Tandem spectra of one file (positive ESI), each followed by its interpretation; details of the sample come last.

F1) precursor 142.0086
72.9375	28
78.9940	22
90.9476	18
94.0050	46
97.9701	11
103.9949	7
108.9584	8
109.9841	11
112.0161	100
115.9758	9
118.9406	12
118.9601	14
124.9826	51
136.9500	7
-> Ion formula probably C2H9NO2PS+. Much of the strong signal is not assigned to this ion. Observed at 31 s.

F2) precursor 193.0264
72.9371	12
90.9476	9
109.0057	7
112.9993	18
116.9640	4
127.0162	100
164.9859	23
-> Likely inorganic or metal-containing ion. (p = 0.80). Observed at 32 s.

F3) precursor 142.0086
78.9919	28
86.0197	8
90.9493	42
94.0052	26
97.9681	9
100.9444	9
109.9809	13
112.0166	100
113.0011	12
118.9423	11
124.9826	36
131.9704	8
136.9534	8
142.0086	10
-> Ion formula probably C2H9NO2PS+. Much of the strong signal is not assigned to this ion. Observed at 33 s.

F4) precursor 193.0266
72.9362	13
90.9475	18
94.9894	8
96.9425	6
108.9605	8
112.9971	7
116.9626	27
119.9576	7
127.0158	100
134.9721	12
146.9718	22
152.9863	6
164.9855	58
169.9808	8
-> Likely inorganic or metal-containing ion. A better scan would help confirm this. (p = 0.78). Observed at 38 s.

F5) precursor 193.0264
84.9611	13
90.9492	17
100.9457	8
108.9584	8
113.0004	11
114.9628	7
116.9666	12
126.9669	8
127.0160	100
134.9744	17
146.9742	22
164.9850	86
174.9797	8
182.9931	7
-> Likely inorganic or metal-containing ion. A better scan would help confirm this. (p = 0.78). Observed at 39 s.

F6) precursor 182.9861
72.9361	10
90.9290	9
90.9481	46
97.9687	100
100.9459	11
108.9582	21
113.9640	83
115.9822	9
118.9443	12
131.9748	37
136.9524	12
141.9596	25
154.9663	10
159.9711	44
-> Likely inorganic or metal-containing ion. (p = 0.80). Observed at 43 s.

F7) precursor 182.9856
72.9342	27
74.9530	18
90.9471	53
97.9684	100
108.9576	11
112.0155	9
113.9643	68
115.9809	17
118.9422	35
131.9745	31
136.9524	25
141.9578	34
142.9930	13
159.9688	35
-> Likely inorganic or metal-containing ion. (p = 0.80). Observed at 44 s.

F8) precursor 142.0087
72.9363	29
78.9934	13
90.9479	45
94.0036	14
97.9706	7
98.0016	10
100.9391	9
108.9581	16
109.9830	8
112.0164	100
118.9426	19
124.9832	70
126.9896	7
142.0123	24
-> Ion formula probably C2H9NO2PS+. Much of the strong signal is not assigned to this ion. Observed at 46 s.

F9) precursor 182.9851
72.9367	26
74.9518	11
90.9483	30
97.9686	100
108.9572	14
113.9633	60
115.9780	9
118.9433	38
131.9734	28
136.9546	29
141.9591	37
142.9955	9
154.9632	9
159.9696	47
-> Likely inorganic or metal-containing ion. (p = 0.80). Observed at 58 s.

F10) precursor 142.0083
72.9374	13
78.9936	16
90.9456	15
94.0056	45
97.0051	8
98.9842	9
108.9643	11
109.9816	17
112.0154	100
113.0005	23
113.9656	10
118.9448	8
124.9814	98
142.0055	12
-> Ion formula probably C2H9NO2PS+. Observed at 60 s.

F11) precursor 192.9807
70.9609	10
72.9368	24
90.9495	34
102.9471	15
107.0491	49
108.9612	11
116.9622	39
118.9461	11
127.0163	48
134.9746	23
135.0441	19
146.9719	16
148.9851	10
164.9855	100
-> Likely inorganic or metal-containing ion. (p = 0.80). Observed at 66 s.

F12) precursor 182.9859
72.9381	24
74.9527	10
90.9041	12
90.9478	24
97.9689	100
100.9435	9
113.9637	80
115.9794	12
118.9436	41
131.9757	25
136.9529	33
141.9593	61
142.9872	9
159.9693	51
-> Likely inorganic or metal-containing ion. (p = 0.80). Observed at 71 s.

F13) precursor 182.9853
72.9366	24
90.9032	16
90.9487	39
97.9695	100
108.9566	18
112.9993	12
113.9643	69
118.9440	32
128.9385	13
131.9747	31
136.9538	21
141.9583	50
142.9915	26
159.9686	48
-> Likely inorganic or metal-containing ion. (p = 0.65). Observed at 73 s.

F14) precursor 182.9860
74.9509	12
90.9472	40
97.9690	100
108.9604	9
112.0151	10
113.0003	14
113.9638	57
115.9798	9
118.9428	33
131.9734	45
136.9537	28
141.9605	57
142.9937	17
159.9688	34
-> Likely inorganic or metal-containing ion. (p = 0.80). Observed at 89 s.

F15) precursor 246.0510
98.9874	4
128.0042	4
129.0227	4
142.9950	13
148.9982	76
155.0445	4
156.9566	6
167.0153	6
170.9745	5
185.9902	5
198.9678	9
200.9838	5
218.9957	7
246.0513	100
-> [M+Na]+ of C7H14NO5P; best candidate, uncertain: Monocrotophos, CNC(=O)C=C(C)OP(=O)(OC)OC. (p = 0.64). Observed at 124 s.
Assigned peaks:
  246.0513 = C7H14NNaO5P+ (precursor)
  148.9982 = C2H7NaO4P+ (loss of C5H7NO)
Chance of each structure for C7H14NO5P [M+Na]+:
  0.64 Monocrotophos, CNC(=O)C=C(C)OP(=O)(OC)OC
  0.36 none of these

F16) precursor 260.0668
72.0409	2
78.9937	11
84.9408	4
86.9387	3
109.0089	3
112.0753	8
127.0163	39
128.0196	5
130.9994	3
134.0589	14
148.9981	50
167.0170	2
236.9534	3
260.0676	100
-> Tentatively Dicrotophos, COP(=O)(OC)OC(C)=CC(=O)N(C)C or a related isomer (C8H16NO5P, [M+Na]+). (p = 0.59). Observed at 124 s.
Assigned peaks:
  260.0676 = C8H16NNaO5P+ (precursor)
  148.9981 = C2H7NaO4P+
  134.0589 = C6H9NNaO+
  112.0753 = C6H10NO+
Chance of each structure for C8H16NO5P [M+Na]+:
  0.50 Dicrotophos, COP(=O)(OC)OC(C)=CC(=O)N(C)C
  0.50 none of these

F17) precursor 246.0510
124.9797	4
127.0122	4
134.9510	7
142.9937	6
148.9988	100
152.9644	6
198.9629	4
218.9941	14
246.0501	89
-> [M+Na]+ of C7H14NO5P; best candidate, uncertain: Monocrotophos, CNC(=O)C=C(C)OP(=O)(OC)OC. Observed at 126 s.

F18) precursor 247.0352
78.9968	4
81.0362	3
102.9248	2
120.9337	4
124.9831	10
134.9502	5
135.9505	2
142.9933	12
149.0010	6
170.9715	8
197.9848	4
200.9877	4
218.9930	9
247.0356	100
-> [M+NH4]+ of C5H12NO3PS2; best candidate, uncertain: Dimethoate, CNC(=O)CSP(=S)(OC)OC. Observed at 137 s.

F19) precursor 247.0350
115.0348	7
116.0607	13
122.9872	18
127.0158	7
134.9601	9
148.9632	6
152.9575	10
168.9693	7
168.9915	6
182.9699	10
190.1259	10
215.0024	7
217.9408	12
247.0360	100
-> Ion formula probably C7H13NaO6P+. Observed at 153 s.

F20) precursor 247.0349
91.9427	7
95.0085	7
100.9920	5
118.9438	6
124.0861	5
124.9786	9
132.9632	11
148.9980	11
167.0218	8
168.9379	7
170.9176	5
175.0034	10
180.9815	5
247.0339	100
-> [M+Na]+ of C7H13O6P; best candidate, uncertain: mevinphos, COC(=O)C=C(C)OP(=O)(OC)OC. Observed at 156 s.

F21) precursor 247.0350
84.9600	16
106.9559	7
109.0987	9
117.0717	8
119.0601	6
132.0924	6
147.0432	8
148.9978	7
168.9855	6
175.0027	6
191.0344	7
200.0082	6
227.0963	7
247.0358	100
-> Ion formula probably C7H13NaO6P+. Observed at 161 s.

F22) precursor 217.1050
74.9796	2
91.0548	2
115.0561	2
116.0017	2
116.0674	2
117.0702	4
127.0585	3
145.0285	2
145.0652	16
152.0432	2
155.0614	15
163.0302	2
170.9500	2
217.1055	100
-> Low-mass fragments fit 117.0702 C9H9+, 91.0548 C7H7+. Observed at 176 s.

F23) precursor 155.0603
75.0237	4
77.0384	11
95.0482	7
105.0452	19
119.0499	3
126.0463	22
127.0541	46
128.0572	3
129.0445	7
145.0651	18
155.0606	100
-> Likely calcium adduct ion: CaC4H11N4+. (p = 0.57). Observed at 180 s.

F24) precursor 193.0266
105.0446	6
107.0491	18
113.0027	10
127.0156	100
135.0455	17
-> Low-mass fragments fit 105.0446 C6H5N2+. Ranked ion formulas (unconfirmed): C6H10O5P+, score 0.10. Observed at 182 s.

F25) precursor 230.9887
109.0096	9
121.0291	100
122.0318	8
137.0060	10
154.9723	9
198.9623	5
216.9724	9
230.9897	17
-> Ranked ion formulas (unconfirmed): C8H8O4PS+, score 0.36; C9H8ClO3S+, score 0.14. Observed at 185 s.

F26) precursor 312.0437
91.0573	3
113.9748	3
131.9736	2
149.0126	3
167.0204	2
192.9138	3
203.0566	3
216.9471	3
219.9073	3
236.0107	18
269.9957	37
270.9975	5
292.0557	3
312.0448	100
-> Likely Isocarbophos, COP(N)(=S)Oc1ccccc1C(=O)OC(C)C (C11H16NO4PS, [M+Na]+). (p = 0.72). Observed at 186 s.
Assigned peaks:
  312.0448 = C11H16NNaO4PS+ (precursor)
  269.9957 = C8H10NNaO4PS+ (loss of C3H6)
  91.0573 = C4H11S+
Chance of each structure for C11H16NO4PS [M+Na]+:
  0.72 Isocarbophos, COP(N)(=S)Oc1ccccc1C(=O)OC(C)C
  0.28 none of these

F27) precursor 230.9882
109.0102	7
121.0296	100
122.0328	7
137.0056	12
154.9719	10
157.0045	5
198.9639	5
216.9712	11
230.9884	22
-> Ranked ion formulas (unconfirmed): C8H8O4PS+, score 0.21; C9H8ClO3S+, score 0.09. Observed at 187 s.

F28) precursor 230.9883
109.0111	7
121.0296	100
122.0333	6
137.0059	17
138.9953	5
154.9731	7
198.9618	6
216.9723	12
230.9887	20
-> Ranked ion formulas (unconfirmed): C8H8O4PS+, score 0.29; C9H8ClO3S+, score 0.25; C10H8KO2S+, score 0.09. Observed at 190 s.

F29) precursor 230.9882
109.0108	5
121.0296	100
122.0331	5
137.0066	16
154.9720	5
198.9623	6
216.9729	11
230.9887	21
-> Ranked ion formulas (unconfirmed): C8H8O4PS+, score 0.24; C9H8ClO3S+, score 0.08. Observed at 191 s.

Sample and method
Instrument: maXis
This injection: run type: standard; material: pesticide standard mix 1; method: LC-MS/MS, qTOF maXis II HD
Data set: Pesticide standards on the qTOF Maxis II HD in positive and negative ionisation mode. Collected for the EU project 3D-Plant2Cells
Repository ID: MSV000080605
